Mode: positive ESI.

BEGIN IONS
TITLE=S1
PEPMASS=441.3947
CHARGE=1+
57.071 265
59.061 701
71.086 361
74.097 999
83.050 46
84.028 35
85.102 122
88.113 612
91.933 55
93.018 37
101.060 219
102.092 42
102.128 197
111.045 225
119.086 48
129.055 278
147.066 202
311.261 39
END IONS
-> The ion is C27H53O4+. This scan alone may not settle the call. Some main peaks are unassigned, so the spectrum may be mixed. tR 2.4 min.

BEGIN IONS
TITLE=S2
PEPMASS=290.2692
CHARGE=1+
56.050 55 C3H6N+
57.071 46 C4H9+
58.066 35 C3H8N+
71.086 42 C5H11+
74.061 62 C3H8NO+
88.076 136 C4H10NO+
88.113 115 C5H14N+
90.978 27
91.931 108
102.128 188 C6H16N+ loss of C10H20O3
122.081 48 C4H12NO3+ loss of C12H24
242.248 419 C15H32NO+ loss of CH4O2
243.253 54
254.249 46 C16H32NO+ loss of 2 H2O
256.820 31
257.126 35
290.269 999 C16H36NO3+ precursor
END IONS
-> Likely formula C16H36NO3 ([M]+, ion C16H36NO3+). tR 2.4 min.
Possible structures for C16H36NO3 [M]+ (probability): dodecyl-hydroxy-bis(2-hydroxyethyl)azanium, CCCCCCCCCCCC[N+](O)(CCO)CCO (47%) | CCCCCCCCCCCC[N+](CO)(CO)CCO (in silico) (6%) | other (47%)

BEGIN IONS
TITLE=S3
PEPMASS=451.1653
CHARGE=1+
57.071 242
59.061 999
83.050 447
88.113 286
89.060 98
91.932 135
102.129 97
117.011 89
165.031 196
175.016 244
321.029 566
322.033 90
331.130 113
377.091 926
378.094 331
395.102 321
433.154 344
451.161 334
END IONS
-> Neutral losses: H2O to 433.154, C4H8 to 395.102. Formula candidates: C28H23N2O4+ (81% of fragment height); C21H28N2O7P+ (87% of fragment height). The first would be C28H22N2O4 as [M+H]+. Under C28H23N2O4+: main product ions: 433.154 C28H21N2O3+, 395.102 C24H15N2O4+, 377.091 C24H13N2O3+, 165.031 C7H5N2O3+, 83.050 C5H7O+, 59.061 C2H7N2+, 57.071 C4H9+. tR 2.4 min.

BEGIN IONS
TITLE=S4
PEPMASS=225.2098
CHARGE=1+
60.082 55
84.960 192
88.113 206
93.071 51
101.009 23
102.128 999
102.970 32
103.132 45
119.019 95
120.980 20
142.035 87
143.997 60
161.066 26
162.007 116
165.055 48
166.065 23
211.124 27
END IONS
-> By mass alone: 102.128 C6H16N+, 88.113 C5H14N+, 60.082 C3H10N+. tR 2.4 min.

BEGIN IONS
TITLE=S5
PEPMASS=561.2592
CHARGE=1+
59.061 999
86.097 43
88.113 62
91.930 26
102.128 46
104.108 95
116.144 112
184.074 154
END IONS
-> By mass alone: 116.144 C7H18N+, 104.108 C5H14NO+, 88.113 C5H14N+, 59.061 C2H7N2+. tR 2.5 min.

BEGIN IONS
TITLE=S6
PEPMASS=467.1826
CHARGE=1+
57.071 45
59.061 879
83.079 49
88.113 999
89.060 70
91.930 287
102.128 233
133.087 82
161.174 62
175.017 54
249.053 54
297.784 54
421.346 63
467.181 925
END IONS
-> By mass alone: 102.128 C6H16N+, 89.060 C4H9O2+, 88.113 C5H14N+, 59.061 C2H7N2+. tR 2.5 min.

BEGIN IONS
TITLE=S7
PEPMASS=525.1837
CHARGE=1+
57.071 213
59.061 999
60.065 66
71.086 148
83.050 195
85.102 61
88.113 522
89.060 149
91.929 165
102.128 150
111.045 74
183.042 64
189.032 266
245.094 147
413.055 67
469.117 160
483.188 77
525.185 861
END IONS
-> By mass alone: 102.128 C6H16N+, 89.060 C4H9O2+, 88.113 C5H14N+, 85.102 C6H13+, 71.086 C5H11+, 59.061 C2H7N2+, 57.071 C4H9+. tR 2.5 min.

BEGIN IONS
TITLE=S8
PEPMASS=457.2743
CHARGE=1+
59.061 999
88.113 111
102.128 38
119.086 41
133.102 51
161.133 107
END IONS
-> Tentative composition C22H42NaO8+. This ion alone may not settle the call. Some main peaks are unassigned, so the spectrum may be mixed. tR 2.5 min.

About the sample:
Sample origin: Homo sapiens
MS platform: Q-Exactive
Preparation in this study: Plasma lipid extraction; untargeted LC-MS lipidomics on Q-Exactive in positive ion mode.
Method: positive mode LC-MS, Q-Exactive
Material: plasma
Clinical group: early-stage lung cancer
Title: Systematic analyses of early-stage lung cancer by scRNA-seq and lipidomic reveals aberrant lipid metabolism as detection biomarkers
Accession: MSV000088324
